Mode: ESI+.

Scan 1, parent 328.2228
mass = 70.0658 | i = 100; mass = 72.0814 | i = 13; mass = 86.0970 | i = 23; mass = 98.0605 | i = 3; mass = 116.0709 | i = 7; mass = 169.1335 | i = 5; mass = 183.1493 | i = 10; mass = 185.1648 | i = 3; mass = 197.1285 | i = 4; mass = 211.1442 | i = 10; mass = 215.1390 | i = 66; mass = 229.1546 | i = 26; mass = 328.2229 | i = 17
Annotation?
Tentatively CCC(C)C(NC(=O)C1CCCN1C(=O)C(N)C(C)C)C(=O)O or a related isomer (C16H29N3O4, [M+H]+). Class: Carboxylic acids and derivatives. tR 468 s.
Ranked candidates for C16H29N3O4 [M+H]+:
Ile-Pro-Val, CCC(C)C(N)C(=O)N1CCCC1C(=O)NC(C(=O)O)C(C)C, p=0.28
Leu-Pro-Val, CC(C)CC(N)C(=O)N1CCCC1C(=O)NC(C(=O)O)C(C)C, p=0.10
CCC(C)C(NC(=O)C1CCCN1C(=O)C(N)C(C)C)C(=O)O, p=0.03
none of these, p=0.59
Annotated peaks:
m/z 328.2229 C16H30N3O4+ precursor
m/z 229.1546 C11H21N2O3+ loss of C5H9NO
m/z 215.1390 C10H19N2O3+
m/z 211.1442 C11H19N2O2+
m/z 197.1285 C10H17N2O2+
m/z 183.1493 C10H19N2O+
m/z 169.1335 C9H17N2O+
m/z 116.0709 C5H10NO2+
m/z 86.0970 C5H12N+
m/z 72.0814 C4H10N+
m/z 70.0658 C4H8N+

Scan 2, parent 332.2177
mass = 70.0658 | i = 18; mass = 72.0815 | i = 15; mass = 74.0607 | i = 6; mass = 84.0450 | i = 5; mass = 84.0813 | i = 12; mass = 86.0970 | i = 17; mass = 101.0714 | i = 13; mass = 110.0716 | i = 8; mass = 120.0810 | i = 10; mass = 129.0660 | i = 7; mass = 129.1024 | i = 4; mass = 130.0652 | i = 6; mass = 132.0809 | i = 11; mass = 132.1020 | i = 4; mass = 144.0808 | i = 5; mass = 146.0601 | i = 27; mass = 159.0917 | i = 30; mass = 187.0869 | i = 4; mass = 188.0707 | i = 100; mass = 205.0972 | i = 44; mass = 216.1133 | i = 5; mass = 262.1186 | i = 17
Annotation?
C15H30N3O5+; most likely C15H29N3O5 as [M+H]+. No structure assigned. Some main peaks are unassigned, so the spectrum may be mixed. tR 469 s.

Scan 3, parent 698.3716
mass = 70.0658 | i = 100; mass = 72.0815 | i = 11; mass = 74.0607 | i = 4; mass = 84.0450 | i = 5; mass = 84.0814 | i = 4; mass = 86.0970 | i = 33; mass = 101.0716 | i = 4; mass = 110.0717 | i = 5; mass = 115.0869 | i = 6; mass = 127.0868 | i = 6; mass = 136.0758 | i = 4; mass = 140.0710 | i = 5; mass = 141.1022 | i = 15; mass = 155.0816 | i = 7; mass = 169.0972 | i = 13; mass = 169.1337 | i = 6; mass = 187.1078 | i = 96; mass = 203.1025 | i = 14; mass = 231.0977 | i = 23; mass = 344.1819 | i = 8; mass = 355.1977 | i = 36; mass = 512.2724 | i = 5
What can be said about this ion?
Low-mass fragments fit 169.1337 C9H17N2O+, 169.0972 C8H13N2O2+, 155.0816 C7H11N2O2+, 141.1022 C7H13N2O+, 127.0868 C6H11N2O+, 115.0869 C5H11N2O+, 86.0970 C5H12N+, 84.0450 C4H6NO+, 72.0815 C4H10N+, 70.0658 C4H8N+. Possible markers: 86.0970 (leucine or isoleucine immonium), 70.0658 (proline immonium). tR 468 s.

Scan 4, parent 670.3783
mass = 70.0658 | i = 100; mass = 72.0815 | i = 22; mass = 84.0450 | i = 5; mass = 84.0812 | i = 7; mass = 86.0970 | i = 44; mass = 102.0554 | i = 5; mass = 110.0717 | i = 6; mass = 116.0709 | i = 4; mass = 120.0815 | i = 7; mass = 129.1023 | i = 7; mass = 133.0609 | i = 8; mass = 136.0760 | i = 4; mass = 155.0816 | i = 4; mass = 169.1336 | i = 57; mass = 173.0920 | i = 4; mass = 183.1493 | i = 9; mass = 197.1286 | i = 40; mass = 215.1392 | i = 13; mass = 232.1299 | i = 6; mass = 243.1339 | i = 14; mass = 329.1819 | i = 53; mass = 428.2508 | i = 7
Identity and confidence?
Low-mass fragments fit 169.1336 C9H17N2O+, 129.1023 C6H13N2O+, 120.0815 C8H10N+, 110.0717 C5H8N3+, 86.0970 C5H12N+, 84.0812 C5H10N+, 72.0815 C4H10N+, 70.0658 C4H8N+. Possible markers: 86.0970 (leucine or isoleucine immonium), 70.0658 (proline immonium). tR 474 s.

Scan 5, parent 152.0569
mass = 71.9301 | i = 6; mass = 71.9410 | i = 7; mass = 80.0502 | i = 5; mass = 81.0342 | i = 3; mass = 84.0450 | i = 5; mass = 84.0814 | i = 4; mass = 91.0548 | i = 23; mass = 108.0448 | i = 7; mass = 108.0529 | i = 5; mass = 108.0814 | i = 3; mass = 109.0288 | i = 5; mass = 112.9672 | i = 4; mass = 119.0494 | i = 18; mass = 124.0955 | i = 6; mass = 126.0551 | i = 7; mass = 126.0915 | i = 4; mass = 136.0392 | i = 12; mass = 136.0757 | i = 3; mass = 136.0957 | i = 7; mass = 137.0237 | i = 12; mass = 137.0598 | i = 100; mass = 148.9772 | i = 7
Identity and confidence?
Low-mass fragments fit 136.0392 C7H6NO2+, 108.0448 C6H6NO+. tR 473 s.

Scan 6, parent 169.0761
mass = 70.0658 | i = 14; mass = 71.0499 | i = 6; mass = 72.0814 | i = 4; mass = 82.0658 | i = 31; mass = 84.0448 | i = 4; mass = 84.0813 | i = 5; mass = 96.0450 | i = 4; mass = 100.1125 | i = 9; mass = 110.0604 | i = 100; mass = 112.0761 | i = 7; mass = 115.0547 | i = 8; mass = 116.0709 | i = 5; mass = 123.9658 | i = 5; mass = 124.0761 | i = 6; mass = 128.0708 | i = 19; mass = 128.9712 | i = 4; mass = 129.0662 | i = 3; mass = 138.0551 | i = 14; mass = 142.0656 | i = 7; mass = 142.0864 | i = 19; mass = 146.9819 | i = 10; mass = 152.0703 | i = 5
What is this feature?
Best ion formula, uncertain: C11H9N2+. This spectrum alone may not be enough to confirm it. Some main peaks are unassigned, so the spectrum may be mixed. tR 477 s.

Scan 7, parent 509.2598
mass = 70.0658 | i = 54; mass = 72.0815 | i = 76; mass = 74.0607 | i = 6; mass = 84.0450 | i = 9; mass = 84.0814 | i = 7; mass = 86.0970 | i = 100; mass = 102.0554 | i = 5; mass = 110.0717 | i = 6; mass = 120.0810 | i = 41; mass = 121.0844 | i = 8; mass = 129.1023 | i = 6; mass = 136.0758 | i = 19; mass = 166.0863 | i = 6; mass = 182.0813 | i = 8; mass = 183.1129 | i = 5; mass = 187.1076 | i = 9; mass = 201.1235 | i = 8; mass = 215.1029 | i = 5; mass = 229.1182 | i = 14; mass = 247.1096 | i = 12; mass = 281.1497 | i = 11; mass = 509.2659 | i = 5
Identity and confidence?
Best ion formula, uncertain: C24H37N4O8+. tR 479 s.
Annotated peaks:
m/z 509.2659 C24H37N4O8+ precursor
m/z 281.1497 C14H21N2O4+
m/z 229.1182 C10H17N2O4+
m/z 215.1029 C9H15N2O4+
m/z 201.1235 C9H17N2O3+
m/z 187.1076 C8H15N2O3+
m/z 183.1129 C9H15N2O2+
m/z 182.0813 C9H12NO3+
m/z 166.0863 C9H12NO2+
m/z 136.0758 C8H10NO+
m/z 129.1023 C6H13N2O+
m/z 120.0810 C8H10N+
m/z 110.0717 C5H8N3+
m/z 102.0554 C4H8NO2+
m/z 86.0970 C5H12N+
m/z 84.0814 C5H10N+
m/z 84.0450 C4H6NO+
m/z 74.0607 C3H8NO+
m/z 72.0815 C4H10N+
m/z 70.0658 C4H8N+

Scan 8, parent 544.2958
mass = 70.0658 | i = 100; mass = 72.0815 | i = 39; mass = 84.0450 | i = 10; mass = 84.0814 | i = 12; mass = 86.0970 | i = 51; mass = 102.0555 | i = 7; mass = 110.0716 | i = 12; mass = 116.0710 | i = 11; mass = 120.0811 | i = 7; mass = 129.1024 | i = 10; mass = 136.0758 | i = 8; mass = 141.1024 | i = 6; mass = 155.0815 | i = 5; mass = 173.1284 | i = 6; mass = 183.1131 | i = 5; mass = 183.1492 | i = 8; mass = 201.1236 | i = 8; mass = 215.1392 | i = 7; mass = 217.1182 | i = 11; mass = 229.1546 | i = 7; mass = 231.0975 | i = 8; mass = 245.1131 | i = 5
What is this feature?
Best ion formula, uncertain: C24H42N5O9+. This scan alone may not settle the call. tR 471 s.
Annotated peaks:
m/z 245.1131 C10H17N2O5+
m/z 231.0975 C9H15N2O5+
m/z 229.1546 C11H21N2O3+
m/z 217.1182 C9H17N2O4+
m/z 215.1392 C10H19N2O3+
m/z 201.1236 C9H17N2O3+
m/z 183.1492 C10H19N2O+
m/z 183.1131 C9H15N2O2+
m/z 173.1284 C8H17N2O2+
m/z 155.0815 C7H11N2O2+
m/z 141.1024 C7H13N2O+
m/z 136.0758 C8H10NO+
m/z 129.1024 C6H13N2O+
m/z 120.0811 C8H10N+
m/z 116.0710 C5H10NO2+
m/z 110.0716 C5H8N3+
m/z 102.0555 C4H8NO2+
m/z 86.0970 C5H12N+
m/z 84.0814 C5H10N+
m/z 84.0450 C4H6NO+
m/z 72.0815 C4H10N+
m/z 70.0658 C4H8N+

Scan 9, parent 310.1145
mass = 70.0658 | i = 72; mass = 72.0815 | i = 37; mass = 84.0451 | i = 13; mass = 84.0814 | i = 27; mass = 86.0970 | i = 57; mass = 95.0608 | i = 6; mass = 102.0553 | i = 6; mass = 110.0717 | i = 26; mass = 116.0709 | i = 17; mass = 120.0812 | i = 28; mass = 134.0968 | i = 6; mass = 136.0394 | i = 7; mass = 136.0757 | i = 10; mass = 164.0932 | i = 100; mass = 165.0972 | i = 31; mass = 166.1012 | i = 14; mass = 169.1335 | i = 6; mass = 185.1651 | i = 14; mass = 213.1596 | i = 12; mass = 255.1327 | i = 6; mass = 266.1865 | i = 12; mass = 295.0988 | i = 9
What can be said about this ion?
[M+H]+ of C12H15N5O5; best candidate, uncertain: CN(C)c1ncnc2c1ncn2C1OC(C(=O)O)C(O)C1O. This scan alone may not settle the call. tR 481 s.
Ranked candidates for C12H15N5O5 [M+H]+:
CN(C)c1ncnc2c1ncn2C1OC(C(=O)O)C(O)C1O, p=0.62
none of these, p=0.38
Annotated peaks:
m/z 164.0932 C7H10N5+
m/z 136.0757 C8H10NO+
m/z 136.0394 C7H6NO2+
m/z 134.0968 C9H12N+
m/z 120.0812 C8H10N+
m/z 116.0709 C5H10NO2+
m/z 110.0717 C5H8N3+
m/z 102.0553 C4H8NO2+
m/z 95.0608 C5H7N2+
m/z 86.0970 C5H12N+
m/z 84.0814 C5H10N+
m/z 84.0451 C4H6NO+
m/z 72.0815 C4H10N+
m/z 70.0658 C4H8N+

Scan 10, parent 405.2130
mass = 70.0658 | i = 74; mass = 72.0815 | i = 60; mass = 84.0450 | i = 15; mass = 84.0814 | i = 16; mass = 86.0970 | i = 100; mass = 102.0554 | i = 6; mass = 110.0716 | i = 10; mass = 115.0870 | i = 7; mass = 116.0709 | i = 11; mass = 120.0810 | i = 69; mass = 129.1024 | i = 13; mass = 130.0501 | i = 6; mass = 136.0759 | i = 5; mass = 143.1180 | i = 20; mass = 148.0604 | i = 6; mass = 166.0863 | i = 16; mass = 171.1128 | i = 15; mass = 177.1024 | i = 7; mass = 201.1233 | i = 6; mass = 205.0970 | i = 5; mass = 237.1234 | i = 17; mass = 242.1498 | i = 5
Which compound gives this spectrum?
Best ion formula, uncertain: C20H29N4O5+. Another ion of the same compound would help confirm this. tR 481 s.
Annotated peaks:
m/z 242.1498 C11H20N3O3+
m/z 237.1234 C12H17N2O3+
m/z 205.0970 C11H13N2O2+
m/z 201.1233 C9H17N2O3+
m/z 177.1024 C10H13N2O+
m/z 171.1128 C8H15N2O2+
m/z 166.0863 C9H12NO2+
m/z 148.0604 C5H10NO4+
m/z 143.1180 C7H15N2O+
m/z 136.0759 C8H10NO+
m/z 130.0501 C5H8NO3+
m/z 129.1024 C6H13N2O+
m/z 120.0810 C8H10N+
m/z 116.0709 C5H10NO2+
m/z 115.0870 C5H11N2O+
m/z 110.0716 C5H8N3+
m/z 102.0554 C4H8NO2+
m/z 86.0970 C5H12N+
m/z 84.0814 C5H10N+
m/z 84.0450 C4H6NO+
m/z 72.0815 C4H10N+
m/z 70.0658 C4H8N+

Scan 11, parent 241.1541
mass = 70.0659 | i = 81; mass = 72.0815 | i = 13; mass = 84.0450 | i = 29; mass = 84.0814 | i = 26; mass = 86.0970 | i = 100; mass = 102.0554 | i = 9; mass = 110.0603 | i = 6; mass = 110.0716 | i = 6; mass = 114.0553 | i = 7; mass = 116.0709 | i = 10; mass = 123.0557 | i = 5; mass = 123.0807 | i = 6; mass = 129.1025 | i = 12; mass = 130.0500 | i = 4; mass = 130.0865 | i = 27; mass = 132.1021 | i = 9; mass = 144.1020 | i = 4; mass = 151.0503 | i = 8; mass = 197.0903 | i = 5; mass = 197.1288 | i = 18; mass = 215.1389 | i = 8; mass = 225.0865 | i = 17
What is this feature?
Best ion formula, uncertain: C12H21N2O3+. This spectrum alone may not be enough to confirm it. tR 473 s.
Annotated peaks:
m/z 215.1389 C10H19N2O3+ loss of C2H2
m/z 197.1288 C10H17N2O2+ loss of C2H4O
m/z 132.1021 C6H14NO2+
m/z 130.0865 C6H12NO2+
m/z 130.0500 C5H8NO3+
m/z 129.1025 C6H13N2O+
m/z 123.0807 C8H11O+
m/z 123.0557 C6H7N2O+
m/z 116.0709 C5H10NO2+
m/z 114.0553 C5H8NO2+
m/z 110.0603 C6H8NO+
m/z 102.0554 C4H8NO2+
m/z 86.0970 C5H12N+
m/z 84.0814 C5H10N+
m/z 84.0450 C4H6NO+
m/z 72.0815 C4H10N+
m/z 70.0659 C4H8N+

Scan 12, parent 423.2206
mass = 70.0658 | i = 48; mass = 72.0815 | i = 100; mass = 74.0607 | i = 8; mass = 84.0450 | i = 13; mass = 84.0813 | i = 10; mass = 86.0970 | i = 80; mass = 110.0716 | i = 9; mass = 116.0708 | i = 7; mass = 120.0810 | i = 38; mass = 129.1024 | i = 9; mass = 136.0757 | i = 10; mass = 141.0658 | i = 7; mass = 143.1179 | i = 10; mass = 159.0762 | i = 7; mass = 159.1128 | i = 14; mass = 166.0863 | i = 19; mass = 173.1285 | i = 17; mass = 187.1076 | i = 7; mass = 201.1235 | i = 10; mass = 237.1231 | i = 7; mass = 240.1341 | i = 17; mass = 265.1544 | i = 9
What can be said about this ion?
Low-mass fragments fit 173.1285 C8H17N2O2+, 159.1128 C7H15N2O2+, 159.0762 C6H11N2O3+, 143.1179 C7H15N2O+, 141.0658 C6H9N2O2+, 136.0757 C8H10NO+, 129.1024 C6H13N2O+, 120.0810 C8H10N+, 116.0708 C5H10NO2+, 110.0716 C5H8N3+, 86.0970 C5H12N+, 84.0813 C5H10N+, 84.0450 C4H6NO+, 74.0607 C3H8NO+, 72.0815 C4H10N+, 70.0658 C4H8N+. Possible markers: 120.0810 (phenylalanine immonium), 86.0970 (leucine or isoleucine immonium), 70.0658 (proline immonium). tR 478 s.

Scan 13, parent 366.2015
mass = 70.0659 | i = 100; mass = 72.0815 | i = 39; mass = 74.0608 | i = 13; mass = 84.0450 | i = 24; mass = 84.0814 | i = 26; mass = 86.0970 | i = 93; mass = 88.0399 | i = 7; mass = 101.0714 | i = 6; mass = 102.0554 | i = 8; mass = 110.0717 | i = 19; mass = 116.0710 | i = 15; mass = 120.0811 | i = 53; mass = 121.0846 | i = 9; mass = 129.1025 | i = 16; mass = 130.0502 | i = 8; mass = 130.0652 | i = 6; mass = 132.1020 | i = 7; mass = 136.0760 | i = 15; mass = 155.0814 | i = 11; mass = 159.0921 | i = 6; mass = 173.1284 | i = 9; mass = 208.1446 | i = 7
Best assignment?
Tentatively Leu-Ser-Phe, CC(C)CC(N)C(=O)NC(CO)C(=O)NC(Cc1ccccc1)C(=O)O or a related isomer (C18H27N3O5, [M+H]+). tR 478 s.
Ranked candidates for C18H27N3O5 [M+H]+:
Ser-Leu-Phe, CC(C)CC(NC(=O)C(N)CO)C(=O)NC(Cc1ccccc1)C(=O)O, p=0.06
Leu-Ser-Phe, CC(C)CC(N)C(=O)NC(CO)C(=O)NC(Cc1ccccc1)C(=O)O, p=0.04
none of these, p=0.90
Annotated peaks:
m/z 208.1446 C11H18N3O+
m/z 173.1284 C8H17N2O2+
m/z 159.0921 C10H11N2+
m/z 155.0814 C7H11N2O2+
m/z 136.0760 C8H10NO+
m/z 132.1020 C6H14NO2+
m/z 130.0652 C9H8N+
m/z 130.0502 C5H8NO3+
m/z 129.1025 C6H13N2O+
m/z 120.0811 C8H10N+
m/z 116.0710 C5H10NO2+
m/z 110.0717 C5H8N3+
m/z 102.0554 C4H8NO2+
m/z 101.0714 C4H9N2O+
m/z 88.0399 C3H6NO2+
m/z 86.0970 C5H12N+
m/z 84.0814 C5H10N+
m/z 84.0450 C4H6NO+
m/z 74.0608 C3H8NO+
m/z 72.0815 C4H10N+
m/z 70.0659 C4H8N+

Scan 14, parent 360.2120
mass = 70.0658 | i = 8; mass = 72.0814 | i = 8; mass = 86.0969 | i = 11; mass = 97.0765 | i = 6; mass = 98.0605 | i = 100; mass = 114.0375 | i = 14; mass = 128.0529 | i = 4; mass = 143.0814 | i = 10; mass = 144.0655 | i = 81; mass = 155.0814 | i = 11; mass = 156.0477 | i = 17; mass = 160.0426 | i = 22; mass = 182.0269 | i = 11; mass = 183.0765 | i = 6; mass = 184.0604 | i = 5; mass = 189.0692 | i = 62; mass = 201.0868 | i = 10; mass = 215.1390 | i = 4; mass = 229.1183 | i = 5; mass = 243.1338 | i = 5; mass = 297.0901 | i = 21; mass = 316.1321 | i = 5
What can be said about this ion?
C16H30N3O6+; most likely C16H29N3O6 as [M+H]+. No structure assigned. This scan alone may not settle the call. tR 468 s.
Ranked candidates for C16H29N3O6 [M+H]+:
Glu-Val-Ile, CCC(C)C(NC(=O)C(NC(=O)C(N)CCC(=O)O)C(C)C)C(=O)O, p=0.25
Glu-Val-Leu, CC(C)CC(NC(=O)C(NC(=O)C(N)CCC(=O)O)C(C)C)C(=O)O, p=0.07
none of these, p=0.68
Annotated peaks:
m/z 243.1338 C11H19N2O4+
m/z 229.1183 C10H17N2O4+
m/z 215.1390 C10H19N2O3+
m/z 201.0868 C8H13N2O4+
m/z 184.0604 C8H10NO4+
m/z 183.0765 C8H11N2O3+
m/z 155.0814 C7H11N2O2+
m/z 144.0655 C6H10NO3+
m/z 143.0814 C6H11N2O2+
m/z 98.0605 C5H8NO+
m/z 97.0765 C5H9N2+
m/z 86.0969 C5H12N+
m/z 72.0814 C4H10N+
m/z 70.0658 C4H8N+

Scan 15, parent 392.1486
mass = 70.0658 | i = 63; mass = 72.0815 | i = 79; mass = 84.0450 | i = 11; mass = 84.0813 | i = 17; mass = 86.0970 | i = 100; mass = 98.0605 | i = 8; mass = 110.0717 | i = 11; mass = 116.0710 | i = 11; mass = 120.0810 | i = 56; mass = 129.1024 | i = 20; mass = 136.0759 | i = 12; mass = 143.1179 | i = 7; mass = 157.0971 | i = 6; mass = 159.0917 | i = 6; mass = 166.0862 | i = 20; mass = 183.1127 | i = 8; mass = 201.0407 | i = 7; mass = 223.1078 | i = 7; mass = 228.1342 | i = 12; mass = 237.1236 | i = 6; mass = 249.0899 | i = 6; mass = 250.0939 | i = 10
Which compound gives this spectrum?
Formula candidates: C15H26N3O7S+ (90% of fragment height). Low-mass fragments fit 159.0917 C10H11N2+, 157.0971 C7H13N2O2+, 143.1179 C7H15N2O+, 136.0759 C8H10NO+, 129.1024 C6H13N2O+, 120.0810 C8H10N+, 116.0710 C5H10NO2+, 110.0717 C5H8N3+, 98.0605 C5H8NO+, 86.0970 C5H12N+, 84.0813 C5H10N+, 84.0450 C4H6NO+, 72.0815 C4H10N+, 70.0658 C4H8N+. Possible markers: 120.0810 (phenylalanine immonium), 86.0970 (leucine or isoleucine immonium), 84.0813 (lysine or pipecolate immonium). tR 480 s.

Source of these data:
Sample origin: Streptomyces clavuligerus
Mass spectrometer: Q Exactive
Extract: methanol
Genotype: nocE overexpression
Data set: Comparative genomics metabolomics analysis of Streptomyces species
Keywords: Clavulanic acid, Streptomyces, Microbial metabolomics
